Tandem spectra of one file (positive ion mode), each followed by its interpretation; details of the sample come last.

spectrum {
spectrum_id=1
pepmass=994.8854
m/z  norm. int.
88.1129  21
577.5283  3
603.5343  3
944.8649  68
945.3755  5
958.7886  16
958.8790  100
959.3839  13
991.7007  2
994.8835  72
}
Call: Ion formula probably C64H116NO6+. It comes off at 10.5 min.

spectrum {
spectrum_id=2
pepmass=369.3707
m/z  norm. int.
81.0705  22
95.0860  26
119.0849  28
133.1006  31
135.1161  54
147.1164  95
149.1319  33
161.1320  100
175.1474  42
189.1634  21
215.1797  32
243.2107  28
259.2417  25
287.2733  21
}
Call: Fragments with one fitting formula: 95.0860 C7H11+, 81.0705 C6H9+. Tentative formulas, best first: C24H49O2+ 0.31. It comes off at 10.6 min.

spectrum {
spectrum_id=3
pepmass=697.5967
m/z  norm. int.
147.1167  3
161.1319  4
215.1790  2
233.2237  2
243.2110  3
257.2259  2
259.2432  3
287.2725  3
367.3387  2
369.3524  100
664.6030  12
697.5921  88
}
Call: Probably CE 22:6, C49H76O2, as [M+H]+. It comes off at 10.6 min.
Peak formulas, by exact mass: 369.3524 C27H45+ | 697.5921 C49H77O2+ precursor

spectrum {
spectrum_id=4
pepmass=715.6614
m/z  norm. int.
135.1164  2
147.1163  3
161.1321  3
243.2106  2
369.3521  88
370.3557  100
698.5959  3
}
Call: Tentative formulas, best first: C42H87N2O6+ 0.14. It comes off at 10.6 min.

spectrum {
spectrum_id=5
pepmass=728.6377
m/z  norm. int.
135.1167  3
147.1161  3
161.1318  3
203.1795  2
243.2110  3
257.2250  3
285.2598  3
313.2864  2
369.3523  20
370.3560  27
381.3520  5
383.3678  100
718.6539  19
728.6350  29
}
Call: Tentatively SE 28:1/22:6, CCC=CCC=CCC=CCC=CCC=CCC=CCCC(=O)OC1CCC2(C)C(=CCC3C2CCC2(C)C(C(C)CCC(C)C(C)C)CCC32)C1 or a related isomer (C50H78O2, [M+NH4]+). It comes off at 10.6 min.
Chance of each structure for C50H78O2 [M+NH4]+: SE 28:1/22:6, CCC=CCC=CCC=CCC=CCC=CCC=CCCC(=O)OC1CCC2(C)C(=CCC3C2CCC2(C)C(C(C)CCC(C)C(C)C)CCC32)C1 (0.62) | none of these (0.38)
Peak formulas, by exact mass: 369.3523 C27H45+ | 381.3520 C28H45+ | 383.3678 C28H47+ | 728.6350 C50H82NO2+ precursor

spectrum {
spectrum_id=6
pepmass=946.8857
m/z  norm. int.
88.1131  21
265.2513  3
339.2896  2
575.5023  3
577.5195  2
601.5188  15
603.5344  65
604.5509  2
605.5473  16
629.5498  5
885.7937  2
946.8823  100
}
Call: Ion formula probably C60H116NO6+. It comes off at 10.7 min.
Peak formulas, by exact mass: 265.2513 C18H33O+ | 575.5023 C37H67O4+ | 603.5344 C39H71O4+ | 605.5473 C39H73O4+ | 946.8823 C60H116NO6+ precursor

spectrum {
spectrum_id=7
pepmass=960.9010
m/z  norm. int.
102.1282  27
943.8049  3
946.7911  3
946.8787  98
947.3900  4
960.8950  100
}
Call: Ion formula probably C61H118NO6+. It comes off at 10.7 min.
Peak formulas, by exact mass: 946.8787 C60H116NO6+ (loss of CH2) | 960.8950 C61H118NO6+ precursor

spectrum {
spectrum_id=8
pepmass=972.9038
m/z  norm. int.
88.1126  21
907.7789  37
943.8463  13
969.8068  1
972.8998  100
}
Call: The ion is C62H118NO6+. A better scan would help confirm this. It comes off at 10.7 min.

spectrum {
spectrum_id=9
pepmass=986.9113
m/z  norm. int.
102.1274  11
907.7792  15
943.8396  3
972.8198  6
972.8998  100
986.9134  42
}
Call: Ion formula probably C63H120NO6+. A better scan would help confirm this. It comes off at 10.8 min.
Peak formulas, by exact mass: 972.8998 C62H118NO6+ (loss of CH2) | 986.9134 C63H120NO6+ precursor

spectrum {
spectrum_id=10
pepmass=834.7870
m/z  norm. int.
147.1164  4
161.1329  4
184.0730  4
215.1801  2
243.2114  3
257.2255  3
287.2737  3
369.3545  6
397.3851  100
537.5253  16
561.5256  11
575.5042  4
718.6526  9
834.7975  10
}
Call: Ion formula probably C53H104NO5+. It comes off at 10.9 min.
Peak formulas, by exact mass: 369.3545 C27H45+ | 397.3851 C29H49+ | 537.5253 C35H69O3+ | 561.5256 C37H69O3+ | 834.7975 C53H104NO5+ precursor

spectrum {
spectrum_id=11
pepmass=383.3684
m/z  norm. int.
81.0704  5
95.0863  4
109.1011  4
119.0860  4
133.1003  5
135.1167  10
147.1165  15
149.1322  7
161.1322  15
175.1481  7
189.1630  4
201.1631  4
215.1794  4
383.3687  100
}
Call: The ion is C28H47+. Class: Steroids and steroid derivatives. It comes off at 10.9 min.
Chance of each structure: Campesterol, CC(C)C(C)CCC(C)C1CCC2C3CC=C4CC(O)CCC4(C)C3CCC12C as [M+H-H2O]+ (0.30) | 6alpha-hydroxycampestanol, CC(C)C(C)CCC(C)C1CCC2C3CC(O)C4CC(O)CCC4(C)C3CCC12C as [M+H-2H2O]+ (0.04) | none of these (0.66)
Peak formulas, by exact mass: 81.0704 C6H9+ | 95.0863 C7H11+ | 109.1011 C8H13+ | 119.0860 C9H11+ | 133.1003 C10H13+ | 135.1167 C10H15+ | 147.1165 C11H15+ | 149.1322 C11H17+ | 161.1322 C12H17+ | 175.1481 C13H19+ | 189.1630 C14H21+ (loss of C14H26) | 201.1631 C15H21+ (loss of C13H26) | 215.1794 C16H23+ (loss of C12H24) | 383.3687 C28H47+ precursor

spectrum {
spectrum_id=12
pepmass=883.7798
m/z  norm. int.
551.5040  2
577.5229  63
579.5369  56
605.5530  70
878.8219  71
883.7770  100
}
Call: The ion is C55H104NaO6+. Class: Glycerolipids. Another ion of the same compound would help confirm this. It comes off at 10.9 min.
Peak formulas, by exact mass: 577.5229 C37H69O4+ | 883.7770 C55H104NaO6+ precursor

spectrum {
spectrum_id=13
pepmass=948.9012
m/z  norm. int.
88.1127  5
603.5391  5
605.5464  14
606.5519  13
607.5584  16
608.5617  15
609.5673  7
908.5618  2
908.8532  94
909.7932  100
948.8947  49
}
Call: Ion formula probably C60H118NO6+. Some main peaks are unassigned, so the spectrum may be mixed. It comes off at 10.9 min.

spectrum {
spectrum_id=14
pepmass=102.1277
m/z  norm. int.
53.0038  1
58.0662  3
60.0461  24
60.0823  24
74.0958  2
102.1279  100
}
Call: Ion formula probably C6H16N+. Possibly formed in the source. It comes off at 10.9 min.
Peak formulas, by exact mass: 58.0662 C3H8N+ (loss of C3H8) | 60.0823 C3H10N+ (loss of C3H6) | 74.0958 C4H12N+ (loss of C2H4) | 102.1279 C6H16N+ precursor

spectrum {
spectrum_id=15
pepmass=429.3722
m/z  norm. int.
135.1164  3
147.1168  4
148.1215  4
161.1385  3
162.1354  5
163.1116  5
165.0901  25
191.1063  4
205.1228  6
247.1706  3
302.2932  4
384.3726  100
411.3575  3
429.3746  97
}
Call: Tentative formulas, best first: C29H49O2+ 0.62. Under C29H49O2+: main product ions: 205.1228 C13H17O2+, 191.1063 C12H15O2+, 165.0901 C10H13O2+, 163.1116 C11H15O+, 147.1168 C11H15+. It comes off at 10.9 min.

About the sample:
Source: Mus musculus
Run details: treatment: maternal control diet plus BPA; material: plasma; time: 10 months
Dataset: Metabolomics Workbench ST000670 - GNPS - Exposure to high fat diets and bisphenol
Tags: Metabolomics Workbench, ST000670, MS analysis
